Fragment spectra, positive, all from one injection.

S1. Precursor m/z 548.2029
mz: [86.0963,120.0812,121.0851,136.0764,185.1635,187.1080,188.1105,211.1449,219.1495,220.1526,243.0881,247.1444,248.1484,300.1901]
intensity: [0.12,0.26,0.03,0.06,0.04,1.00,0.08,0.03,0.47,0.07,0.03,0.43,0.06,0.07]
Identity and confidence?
Tentative composition C29H30N3O8+. This scan alone may not settle the call. (p = 0.69). It comes off at 3.7 min.
Candidates for C29H29N3O8 [M+H]+, with the chance of each: CC(=O)NC1Cc2ccc(cc2)Oc2cc(ccc2O)CC(C(=O)O)N=C(O)C(Cc2ccc(O)cc2)N=C1O: 0.11; CC(=O)NC1Cc2cccc(c2)Oc2cc(ccc2O)CC(C(=O)O)NC(=O)C(Cc2ccc(O)cc2)NC1=O: 0.10; other: 0.79
Fragment ions: 86.0963 C5H12N+; 120.0812 C8H10N+; 136.0764 C8H10NO+; 187.1080 C8H15N2O3+; 219.1495 C13H19N2O+; 247.1444 C14H19N2O2+

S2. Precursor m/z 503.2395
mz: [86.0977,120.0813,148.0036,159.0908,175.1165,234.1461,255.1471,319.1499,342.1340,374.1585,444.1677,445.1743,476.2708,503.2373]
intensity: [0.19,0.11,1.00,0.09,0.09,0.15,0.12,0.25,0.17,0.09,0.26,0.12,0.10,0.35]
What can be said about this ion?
Likely formula C21H40N2O8S ([M+Na]+, ion C21H40N2NaO8S+). Class: Fatty Acyls. This scan alone may not settle the call. (p = 0.88). It comes off at 3.8 min.
Candidates for C21H40N2O8S [M+Na]+, with the chance of each: C[N+](C)(C)CC(CC(=O)[O-])OC(=O)CCCCCCCCCCC(=O)NCCS(=O)(=O)O (in silico): 0.18; other: 0.82
Fragment ions: 120.0813 C8H10N+; 159.0908 C10H11N2+; 234.1461 C12H21NNaO2+; 319.1499 C13H23N2O7+; 342.1340 C14H25NNaO5S+; 444.1677 C18H31NNaO8S+ loss of C3H9N; 503.2373 precursor

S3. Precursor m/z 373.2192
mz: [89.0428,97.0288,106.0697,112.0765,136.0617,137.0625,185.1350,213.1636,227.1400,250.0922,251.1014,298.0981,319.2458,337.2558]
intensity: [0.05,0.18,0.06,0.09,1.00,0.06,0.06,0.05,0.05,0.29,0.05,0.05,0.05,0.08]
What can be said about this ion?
Fragments with one fitting formula: 136.0617 C5H6N5+, 112.0765 C6H10NO+, 97.0288 C5H5O2+. Possible markers: 136.0617 (protonated adenine). It comes off at 4.3 min.

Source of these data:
Organism: Acinonyx jubatus
Mass spectrometer: maXis
Material: feces
Treatment: original diet (Special Beef)
Method: C18 positive ESI maXis
Health: unhealthy
Title: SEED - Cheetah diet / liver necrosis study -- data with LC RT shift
